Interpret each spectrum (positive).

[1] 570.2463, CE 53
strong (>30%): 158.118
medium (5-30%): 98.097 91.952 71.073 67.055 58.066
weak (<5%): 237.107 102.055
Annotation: Formula candidates: C26H40N3O9S+ (76% of fragment height). Observed at 9.9 min.

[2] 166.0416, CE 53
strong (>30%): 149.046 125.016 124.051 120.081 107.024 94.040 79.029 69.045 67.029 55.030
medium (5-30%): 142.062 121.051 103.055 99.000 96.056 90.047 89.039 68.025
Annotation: Ion formula C9H9ClN+; adduct and structure open. This scan alone may not settle the call. The spectrum may be mixed. Observed at 6.7 min.

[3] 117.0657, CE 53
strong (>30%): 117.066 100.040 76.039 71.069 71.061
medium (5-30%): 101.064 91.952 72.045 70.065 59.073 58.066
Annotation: Ion formula C4H9N2O2+; adduct and structure open. Likely class: Carboxylic acids and derivatives. (p = 1.00). Observed at 11.3 min.
Annotated peaks: 58.066 C3H8N+ (loss of CHNO2); 71.061 C3H7N2+ (loss of CH2O2); 72.045 C3H6NO+ (loss of CH3NO); 76.039 C2H6NO2+ (loss of C2H3N); 100.040 C4H6NO2+ (loss of NH3); 117.066 precursor

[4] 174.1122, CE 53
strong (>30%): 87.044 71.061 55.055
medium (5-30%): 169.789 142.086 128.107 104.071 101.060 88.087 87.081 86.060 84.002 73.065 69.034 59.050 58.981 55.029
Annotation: Ion formula C8H16NO3+; adduct and structure open. (p = 0.99) The spectrum may be mixed. Observed at 7.4 min.
Annotated peaks: 55.055 C4H7+ (loss of C4H9NO3); 59.050 C3H7O+ (loss of C5H9NO2); 69.034 C4H5O+ (loss of C4H11NO2); 86.060 C4H8NO+ (loss of C4H8O2); 87.044 C4H7O2+ (loss of C4H9NO); 87.081 C5H11O+ (loss of C3H5NO2); 101.060 C5H9O2+ (loss of C3H7NO); 104.071 C4H10NO2+ (loss of C4H6O); 128.107 C7H14NO+ (loss of CH2O2); 142.086 C7H12NO2+ (loss of CH4O)

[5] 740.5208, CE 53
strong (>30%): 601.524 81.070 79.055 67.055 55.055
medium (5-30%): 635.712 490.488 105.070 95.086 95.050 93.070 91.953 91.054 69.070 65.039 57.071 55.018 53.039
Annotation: Tentative composition C41H75NO8P+. (p = 0.70). Observed at 7.1 min.
Annotated peaks: 53.039 C4H5+; 55.018 C3H3O+; 55.055 C4H7+; 57.071 C4H9+; 65.039 C5H5+; 67.055 C5H7+; 69.070 C5H9+; 79.055 C6H7+; 81.070 C6H9+; 91.054 C7H7+; 93.070 C7H9+; 95.050 C6H7O+; 95.086 C7H11+; 105.070 C8H9+

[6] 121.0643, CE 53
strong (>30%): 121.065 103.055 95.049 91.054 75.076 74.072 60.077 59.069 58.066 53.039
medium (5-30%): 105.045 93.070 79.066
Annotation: Ion formula C8H9O+; adduct and structure open. Observed at 10.1 min.

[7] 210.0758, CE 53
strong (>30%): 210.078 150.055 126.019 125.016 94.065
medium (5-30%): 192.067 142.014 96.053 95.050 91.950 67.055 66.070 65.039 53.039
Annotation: Ion formula C12H14ClO+; adduct and structure open. The selected precursor is its M+1 isotope peak. Observed at 6.4 min.

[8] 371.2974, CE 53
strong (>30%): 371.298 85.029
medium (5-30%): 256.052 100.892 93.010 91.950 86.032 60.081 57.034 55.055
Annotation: A weak lead: CAR 14:1, C21H40NO4, [M]+. The selected precursor is its M+1 isotope peak. (p = 0.56). Observed at 6.0 min.

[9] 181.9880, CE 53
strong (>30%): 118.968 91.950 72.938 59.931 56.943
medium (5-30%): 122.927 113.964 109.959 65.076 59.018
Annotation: Reads as inorganic or metal-containing ion. (p = 0.65) The spectrum may be mixed. Observed at 6.5 min.

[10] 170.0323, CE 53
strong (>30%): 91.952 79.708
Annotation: Ion formula C4H9KN3O2+; adduct and structure open. This ion alone may not settle the call. Some main peaks are unassigned, so the spectrum may be mixed. Observed at 11.3 min.

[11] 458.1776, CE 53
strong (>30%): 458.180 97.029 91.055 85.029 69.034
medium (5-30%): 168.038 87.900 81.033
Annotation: Unassigned. Observed at 6.8 min.

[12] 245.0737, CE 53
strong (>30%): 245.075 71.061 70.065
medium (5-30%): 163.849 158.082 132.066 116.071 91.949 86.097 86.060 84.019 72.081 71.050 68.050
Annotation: Formula candidates: C7H14N2NaO6+ (87% of fragment height). Observed at 9.9 min.

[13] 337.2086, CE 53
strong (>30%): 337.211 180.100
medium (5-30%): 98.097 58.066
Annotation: Formula candidates: C16H30N2NaO4+ (88% of fragment height). Observed at 9.9 min.

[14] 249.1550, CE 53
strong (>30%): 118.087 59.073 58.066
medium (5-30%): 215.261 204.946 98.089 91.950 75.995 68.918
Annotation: Formula candidates: C9H21N4O4+ (58% of fragment height). Observed at 10.4 min.

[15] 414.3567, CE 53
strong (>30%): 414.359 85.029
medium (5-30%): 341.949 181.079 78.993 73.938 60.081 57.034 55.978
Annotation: Tentative composition C24H48NO4+. Likely class: Fatty Acyls. (p = 0.82). Observed at 5.9 min.
Annotated peaks: 57.034 C3H5O+; 60.081 C3H10N+; 85.029 C4H5O2+; 414.359 precursor

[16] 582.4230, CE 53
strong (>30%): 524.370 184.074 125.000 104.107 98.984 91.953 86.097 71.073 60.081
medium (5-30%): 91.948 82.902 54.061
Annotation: Unassigned. Observed at 9.2 min.

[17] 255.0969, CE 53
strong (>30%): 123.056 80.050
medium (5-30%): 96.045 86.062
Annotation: Likely formula C11H15N2O5 ([M]+, ion C11H15N2O5+). (p = 0.81). Observed at 10.5 min.
Chance of each structure for C11H15N2O5 [M]+: Nicotinamide riboside, NC(=O)c1ccc[n+](C2OC(CO)C(O)C2O)c1: 25%; not listed: 75%
Annotated peaks: 80.050 C5H6N+ (loss of C6H9NO5); 96.045 C5H6NO+ (loss of C6H9NO4); 123.056 C6H7N2O+ (loss of C5H8O4)

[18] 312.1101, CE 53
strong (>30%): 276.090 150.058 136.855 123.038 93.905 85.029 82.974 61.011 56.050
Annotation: Likely formula C11H21NO7S ([M+H]+, ion C11H22NO7S+). This scan alone may not settle the call. (p = 0.90). Observed at 7.6 min.
Annotated peaks: 56.050 C3H6N+; 61.011 C2H5S+; 85.029 C4H5O2+; 150.058 C5H12NO2S+ (loss of C6H10O5)

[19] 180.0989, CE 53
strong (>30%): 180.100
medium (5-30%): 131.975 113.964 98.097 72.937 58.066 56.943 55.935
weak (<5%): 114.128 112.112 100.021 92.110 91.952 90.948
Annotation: Ion formula C8H15NNaO2+; adduct and structure open. This ion alone may not settle the call. Observed at 9.9 min.

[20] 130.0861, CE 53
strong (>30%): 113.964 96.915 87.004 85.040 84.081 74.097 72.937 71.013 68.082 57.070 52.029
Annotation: Ion formula C6H12NO2+; adduct and structure open. The spectrum may be mixed. Observed at 6.4 min.

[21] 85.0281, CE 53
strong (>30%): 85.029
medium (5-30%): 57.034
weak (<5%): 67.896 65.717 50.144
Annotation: Likely formula C4H4O2 ([M+H]+, ion C4H5O2+). This scan alone may not settle the call. (p = 0.71). Observed at 8.6 min.
Chance of each structure for C4H4O2 [M+H]+: 2(5H)-Furanone, O=C1C=CCO1: 22%; 3-methylcyclopropane-1,2-dione, CC1C(=O)C1=O: 3%; not listed: 75%
Annotated peaks: 57.034 C3H5O+ (loss of CO); 85.029 precursor

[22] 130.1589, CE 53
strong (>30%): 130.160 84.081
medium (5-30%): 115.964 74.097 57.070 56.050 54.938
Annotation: Tentative composition C8H20N+. The spectrum may be mixed. Observed at 10.6 min.

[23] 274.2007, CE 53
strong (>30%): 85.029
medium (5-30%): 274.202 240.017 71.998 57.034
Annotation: Tentative composition C14H28NO4+. (p = 0.86). Observed at 6.8 min.
Annotated peaks: 57.034 C3H5O+; 85.029 C4H5O2+ (loss of C10H23NO2); 274.202 precursor

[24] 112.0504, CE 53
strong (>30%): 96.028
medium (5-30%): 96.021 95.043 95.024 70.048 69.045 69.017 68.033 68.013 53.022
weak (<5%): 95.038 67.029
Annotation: Likely formula C4H5N3O ([M+H]+, ion C4H6N3O+). Some main peaks are unassigned, so the spectrum may be mixed. Observed at 9.5 min.

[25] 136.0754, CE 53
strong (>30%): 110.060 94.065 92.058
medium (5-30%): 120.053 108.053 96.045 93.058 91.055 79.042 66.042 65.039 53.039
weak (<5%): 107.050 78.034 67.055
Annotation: Ion formula C8H10NO+; adduct and structure open. Some main peaks are unassigned, so the spectrum may be mixed. Observed at 10.1 min.

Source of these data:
Organism: Rattus norvegicus
Mass spectrometer: Thermo Q Exactive Orbitrap
Treatment: fluoxetine
Time: 3 weeks treatment
Material: serum
Health: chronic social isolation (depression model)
Dose: 15 mg/kg/day
Sample: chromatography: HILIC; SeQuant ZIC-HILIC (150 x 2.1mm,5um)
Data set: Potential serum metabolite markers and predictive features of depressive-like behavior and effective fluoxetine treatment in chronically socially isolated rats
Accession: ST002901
